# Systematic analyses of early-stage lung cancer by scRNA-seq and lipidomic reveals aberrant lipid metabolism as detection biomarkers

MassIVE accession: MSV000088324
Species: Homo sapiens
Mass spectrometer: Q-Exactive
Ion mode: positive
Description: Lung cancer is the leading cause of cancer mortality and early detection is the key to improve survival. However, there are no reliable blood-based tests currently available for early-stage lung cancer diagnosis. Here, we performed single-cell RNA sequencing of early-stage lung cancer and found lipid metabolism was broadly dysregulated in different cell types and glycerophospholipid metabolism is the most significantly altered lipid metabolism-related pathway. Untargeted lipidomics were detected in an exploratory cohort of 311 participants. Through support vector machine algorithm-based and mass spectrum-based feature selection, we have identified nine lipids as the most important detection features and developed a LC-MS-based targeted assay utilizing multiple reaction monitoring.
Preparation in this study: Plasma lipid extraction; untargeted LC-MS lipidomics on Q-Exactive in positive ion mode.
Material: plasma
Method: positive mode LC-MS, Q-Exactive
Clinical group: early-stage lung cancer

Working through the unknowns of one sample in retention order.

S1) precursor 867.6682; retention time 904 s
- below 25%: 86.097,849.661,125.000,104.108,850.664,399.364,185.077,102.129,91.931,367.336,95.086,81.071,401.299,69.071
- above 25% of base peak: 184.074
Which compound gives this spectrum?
Precursor loses H2O to 849.661. Fragments with one fitting formula: 104.108 C5H14NO+, 86.097 C5H12N+.

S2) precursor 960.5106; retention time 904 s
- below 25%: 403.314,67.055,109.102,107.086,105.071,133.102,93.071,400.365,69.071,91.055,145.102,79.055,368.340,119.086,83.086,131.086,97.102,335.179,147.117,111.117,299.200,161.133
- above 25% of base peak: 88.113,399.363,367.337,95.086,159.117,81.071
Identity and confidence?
Fragments with one fitting formula: 159.117 C12H15+, 147.117 C11H15+, 145.102 C11H13+, 133.102 C10H13+, 131.086 C10H11+, 119.086 C9H11+, 111.117 C8H15+, 109.102 C8H13+, 107.086 C8H11+, 105.071 C8H9+, 97.102 C7H13+, 95.086 C7H11+, 93.071 C7H9+, 91.055 C7H7+, 88.113 C5H14N+, 83.086 C6H11+, 81.071 C6H9+, 79.055 C6H7+, 69.071 C5H9+, 67.055 C5H7+.

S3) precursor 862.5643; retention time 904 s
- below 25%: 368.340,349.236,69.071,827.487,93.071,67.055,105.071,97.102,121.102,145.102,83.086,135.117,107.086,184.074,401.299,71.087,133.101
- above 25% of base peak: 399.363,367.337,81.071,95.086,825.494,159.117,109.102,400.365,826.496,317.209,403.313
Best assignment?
Fragments with one fitting formula: 159.117 C12H15+, 145.102 C11H13+, 135.117 C10H15+, 133.101 C10H13+, 121.102 C9H13+, 109.102 C8H13+, 107.086 C8H11+, 105.071 C8H9+, 97.102 C7H13+, 95.086 C7H11+, 93.071 C7H9+, 83.086 C6H11+, 81.071 C6H9+, 71.087 C5H11+, 69.071 C5H9+, 67.055 C5H7+.

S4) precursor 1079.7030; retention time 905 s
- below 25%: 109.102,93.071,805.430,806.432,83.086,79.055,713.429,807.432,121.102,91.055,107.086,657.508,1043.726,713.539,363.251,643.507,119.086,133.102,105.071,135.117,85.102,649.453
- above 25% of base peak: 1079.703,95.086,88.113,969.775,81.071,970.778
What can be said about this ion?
Precursor loses HCl to 1043.726. Fragments with one fitting formula: 135.117 C10H15+, 133.102 C10H13+, 121.102 C9H13+, 119.086 C9H11+, 109.102 C8H13+, 107.086 C8H11+, 105.071 C8H9+, 95.086 C7H11+, 93.071 C7H9+, 91.055 C7H7+, 88.113 C5H14N+, 85.102 C6H13+, 83.086 C6H11+, 81.071 C6H9+, 79.055 C6H7+. Commonly read as 91.055 (benzyl or tropylium), though other structures fit.

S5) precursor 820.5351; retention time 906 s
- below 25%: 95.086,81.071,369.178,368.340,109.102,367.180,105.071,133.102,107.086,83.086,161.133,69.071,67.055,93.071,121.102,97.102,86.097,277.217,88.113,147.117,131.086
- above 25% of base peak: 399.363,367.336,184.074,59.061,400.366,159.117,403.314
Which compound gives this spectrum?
Fragments with one fitting formula: 161.133 C12H17+, 159.117 C12H15+, 147.117 C11H15+, 133.102 C10H13+, 131.086 C10H11+, 121.102 C9H13+, 109.102 C8H13+, 107.086 C8H11+, 105.071 C8H9+, 97.102 C7H13+, 95.086 C7H11+, 93.071 C7H9+, 88.113 C5H14N+, 86.097 C5H12N+, 83.086 C6H11+, 81.071 C6H9+, 69.071 C5H9+, 67.055 C5H7+, 59.061 C2H7N2+.

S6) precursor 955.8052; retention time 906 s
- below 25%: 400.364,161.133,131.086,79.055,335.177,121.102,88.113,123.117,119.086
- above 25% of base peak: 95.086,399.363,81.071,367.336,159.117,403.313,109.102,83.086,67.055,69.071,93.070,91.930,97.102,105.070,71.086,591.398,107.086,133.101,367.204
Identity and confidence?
Ion formula probably C59H107N2O7+. Another ion of the same compound would help confirm this. (p = 0.71).
Peak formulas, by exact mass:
  67.055: C5H7+
  69.071: C5H9+
  71.086: C5H11+
  79.055: C6H7+
  81.071: C6H9+
  83.086: C6H11+
  88.113: C5H14N+
  93.070: C7H9+
  95.086: C7H11+
  97.102: C7H13+
  105.070: C8H9+
  107.086: C8H11+
  109.102: C8H13+
  119.086: C9H11+
  121.102: C9H13+
  123.117: C9H15+
  131.086: C10H11+
  133.101: C10H13+
  159.117: C12H15+
  161.133: C12H17+
  335.177: C21H23N2O2+
  367.204: C22H27N2O3+
  403.313: C28H39N2+

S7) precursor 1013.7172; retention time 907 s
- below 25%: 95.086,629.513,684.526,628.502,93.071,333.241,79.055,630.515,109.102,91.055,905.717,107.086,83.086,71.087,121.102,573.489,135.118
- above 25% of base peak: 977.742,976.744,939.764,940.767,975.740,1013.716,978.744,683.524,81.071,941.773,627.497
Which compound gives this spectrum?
Precursor loses HCl to 977.742. Fragments with one fitting formula: 135.118 C10H15+, 121.102 C9H13+, 109.102 C8H13+, 107.086 C8H11+, 95.086 C7H11+, 93.071 C7H9+, 91.055 C7H7+, 83.086 C6H11+, 81.071 C6H9+, 79.055 C6H7+, 71.087 C5H11+.

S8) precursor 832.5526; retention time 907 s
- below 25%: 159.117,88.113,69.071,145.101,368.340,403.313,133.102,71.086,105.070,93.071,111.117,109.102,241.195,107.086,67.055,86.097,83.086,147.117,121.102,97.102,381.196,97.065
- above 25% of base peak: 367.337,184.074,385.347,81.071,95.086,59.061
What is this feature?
Fragments with one fitting formula: 159.117 C12H15+, 147.117 C11H15+, 145.101 C11H13+, 133.102 C10H13+, 121.102 C9H13+, 111.117 C8H15+, 109.102 C8H13+, 107.086 C8H11+, 105.070 C8H9+, 97.102 C7H13+, 95.086 C7H11+, 93.071 C7H9+, 88.113 C5H14N+, 86.097 C5H12N+, 83.086 C6H11+, 81.071 C6H9+, 71.086 C5H11+, 69.071 C5H9+, 67.055 C5H7+, 59.061 C2H7N2+.

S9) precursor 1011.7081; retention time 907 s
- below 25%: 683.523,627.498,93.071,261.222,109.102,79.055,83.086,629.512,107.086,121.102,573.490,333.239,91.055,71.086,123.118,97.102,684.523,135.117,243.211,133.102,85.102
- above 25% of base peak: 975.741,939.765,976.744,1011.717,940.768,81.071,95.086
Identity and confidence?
Precursor loses HCl to 975.741. Fragments with one fitting formula: 135.117 C10H15+, 133.102 C10H13+, 123.118 C9H15+, 121.102 C9H13+, 109.102 C8H13+, 107.086 C8H11+, 97.102 C7H13+, 95.086 C7H11+, 93.071 C7H9+, 91.055 C7H7+, 85.102 C6H13+, 83.086 C6H11+, 81.071 C6H9+, 79.055 C6H7+, 71.086 C5H11+.

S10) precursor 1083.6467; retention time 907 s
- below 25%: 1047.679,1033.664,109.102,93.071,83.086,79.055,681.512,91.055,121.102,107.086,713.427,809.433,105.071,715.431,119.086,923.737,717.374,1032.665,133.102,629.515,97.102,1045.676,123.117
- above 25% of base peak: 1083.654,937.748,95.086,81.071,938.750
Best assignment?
Precursor loses HCl to 1047.679. Fragments with one fitting formula: 133.102 C10H13+, 123.117 C9H15+, 121.102 C9H13+, 119.086 C9H11+, 109.102 C8H13+, 107.086 C8H11+, 105.071 C8H9+, 97.102 C7H13+, 95.086 C7H11+, 93.071 C7H9+, 91.055 C7H7+, 83.086 C6H11+, 81.071 C6H9+, 79.055 C6H7+. Commonly read as 91.055 (benzyl or tropylium), though other structures fit.

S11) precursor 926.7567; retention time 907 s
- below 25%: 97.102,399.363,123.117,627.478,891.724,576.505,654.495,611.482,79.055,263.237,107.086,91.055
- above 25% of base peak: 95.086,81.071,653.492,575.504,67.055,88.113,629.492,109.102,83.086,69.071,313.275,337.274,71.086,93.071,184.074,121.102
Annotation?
Precursor loses H2O + NH3 to 891.724. Fragments with one fitting formula: 123.117 C9H15+, 121.102 C9H13+, 109.102 C8H13+, 107.086 C8H11+, 97.102 C7H13+, 95.086 C7H11+, 93.071 C7H9+, 91.055 C7H7+, 88.113 C5H14N+, 83.086 C6H11+, 81.071 C6H9+, 79.055 C6H7+, 71.086 C5H11+, 69.071 C5H9+, 67.055 C5H7+. Commonly read as 91.055 (benzyl or tropylium), though other structures fit.

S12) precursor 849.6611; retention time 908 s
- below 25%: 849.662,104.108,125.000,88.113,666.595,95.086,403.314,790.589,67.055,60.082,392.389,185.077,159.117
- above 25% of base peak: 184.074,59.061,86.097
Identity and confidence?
Fragments with one fitting formula: 104.108 C5H14NO+, 95.086 C7H11+, 88.113 C5H14N+, 86.097 C5H12N+, 59.061 C2H7N2+. Commonly read as 104.108 (choline), though other structures fit.

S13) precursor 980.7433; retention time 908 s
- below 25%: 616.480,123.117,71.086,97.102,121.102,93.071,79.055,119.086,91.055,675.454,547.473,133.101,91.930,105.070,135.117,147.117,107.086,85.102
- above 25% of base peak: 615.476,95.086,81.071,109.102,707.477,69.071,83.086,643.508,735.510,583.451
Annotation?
Fragments with one fitting formula: 147.117 C11H15+, 135.117 C10H15+, 133.101 C10H13+, 123.117 C9H15+, 121.102 C9H13+, 119.086 C9H11+, 109.102 C8H13+, 107.086 C8H11+, 105.070 C8H9+, 97.102 C7H13+, 95.086 C7H11+, 93.071 C7H9+, 91.055 C7H7+, 85.102 C6H13+, 83.086 C6H11+, 81.071 C6H9+, 79.055 C6H7+, 71.086 C5H11+, 69.071 C5H9+. Commonly read as 91.055 (benzyl or tropylium), though other structures fit.

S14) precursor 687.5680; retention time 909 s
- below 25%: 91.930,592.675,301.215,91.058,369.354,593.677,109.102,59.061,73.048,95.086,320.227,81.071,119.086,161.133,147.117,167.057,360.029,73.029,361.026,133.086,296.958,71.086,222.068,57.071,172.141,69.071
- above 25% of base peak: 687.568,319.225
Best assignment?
C45H76NaO3+; most likely C45H76O3 as [M+Na]+. No structure assigned. A better scan would help confirm this. (p = 0.76).
Peak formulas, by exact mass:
  73.029: C3H5O2+
  81.071: C6H9+
  95.086: C7H11+
  109.102: C8H13+
  119.086: C9H11+
  147.117: C11H15+
  161.133: C12H17+
  301.215: C18H30NaO2+
  319.225: C18H32NaO3+
  687.568: C45H76NaO3+ precursor

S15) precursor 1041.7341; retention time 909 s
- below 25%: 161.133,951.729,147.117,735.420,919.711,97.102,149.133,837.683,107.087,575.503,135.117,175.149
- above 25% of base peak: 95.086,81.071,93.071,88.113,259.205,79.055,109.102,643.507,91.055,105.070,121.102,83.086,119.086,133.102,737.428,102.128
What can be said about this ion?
Fragments with one fitting formula: 161.133 C12H17+, 149.133 C11H17+, 147.117 C11H15+, 135.117 C10H15+, 133.102 C10H13+, 121.102 C9H13+, 119.086 C9H11+, 109.102 C8H13+, 107.087 C8H11+, 105.070 C8H9+, 102.128 C6H16N+, 97.102 C7H13+, 95.086 C7H11+, 93.071 C7H9+, 91.055 C7H7+, 88.113 C5H14N+, 83.086 C6H11+, 81.071 C6H9+, 79.055 C6H7+. Commonly read as 91.055 (benzyl or tropylium), though other structures fit.

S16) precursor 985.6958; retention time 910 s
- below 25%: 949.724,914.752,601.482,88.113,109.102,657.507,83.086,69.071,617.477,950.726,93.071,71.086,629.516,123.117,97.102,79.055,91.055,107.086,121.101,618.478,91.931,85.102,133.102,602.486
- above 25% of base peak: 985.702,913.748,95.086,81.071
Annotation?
Precursor loses HCl to 949.724. Fragments with one fitting formula: 133.102 C10H13+, 123.117 C9H15+, 121.101 C9H13+, 109.102 C8H13+, 107.086 C8H11+, 97.102 C7H13+, 95.086 C7H11+, 93.071 C7H9+, 91.055 C7H7+, 88.113 C5H14N+, 85.102 C6H13+, 83.086 C6H11+, 81.071 C6H9+, 79.055 C6H7+, 71.086 C5H11+, 69.071 C5H9+.

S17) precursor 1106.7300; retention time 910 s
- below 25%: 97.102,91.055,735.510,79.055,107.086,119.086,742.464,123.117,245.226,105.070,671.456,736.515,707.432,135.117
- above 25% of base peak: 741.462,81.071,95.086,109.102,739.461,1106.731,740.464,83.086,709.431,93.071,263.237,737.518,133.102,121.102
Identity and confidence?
Fragments with one fitting formula: 135.117 C10H15+, 133.102 C10H13+, 123.117 C9H15+, 121.102 C9H13+, 119.086 C9H11+, 109.102 C8H13+, 107.086 C8H11+, 105.070 C8H9+, 97.102 C7H13+, 95.086 C7H11+, 93.071 C7H9+, 91.055 C7H7+, 83.086 C6H11+, 81.071 C6H9+, 79.055 C6H7+. Commonly read as 91.055 (benzyl or tropylium), though other structures fit.

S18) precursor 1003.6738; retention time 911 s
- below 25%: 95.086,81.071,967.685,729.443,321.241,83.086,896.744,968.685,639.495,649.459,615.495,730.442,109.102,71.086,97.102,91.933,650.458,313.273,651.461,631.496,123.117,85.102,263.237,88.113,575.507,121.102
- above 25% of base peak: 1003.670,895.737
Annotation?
Fragments with one fitting formula: 123.117 C9H15+, 121.102 C9H13+, 109.102 C8H13+, 97.102 C7H13+, 95.086 C7H11+, 88.113 C5H14N+, 85.102 C6H13+, 83.086 C6H11+, 81.071 C6H9+, 71.086 C5H11+.

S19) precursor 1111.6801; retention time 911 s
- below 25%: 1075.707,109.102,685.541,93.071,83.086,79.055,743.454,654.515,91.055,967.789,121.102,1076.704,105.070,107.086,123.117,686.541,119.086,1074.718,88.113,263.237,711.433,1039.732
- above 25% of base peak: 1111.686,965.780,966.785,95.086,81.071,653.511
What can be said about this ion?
Precursor loses HCl to 1075.707. Fragments with one fitting formula: 123.117 C9H15+, 121.102 C9H13+, 119.086 C9H11+, 109.102 C8H13+, 107.086 C8H11+, 105.070 C8H9+, 95.086 C7H11+, 93.071 C7H9+, 91.055 C7H7+, 88.113 C5H14N+, 83.086 C6H11+, 81.071 C6H9+, 79.055 C6H7+. Commonly read as 91.055 (benzyl or tropylium), though other structures fit.
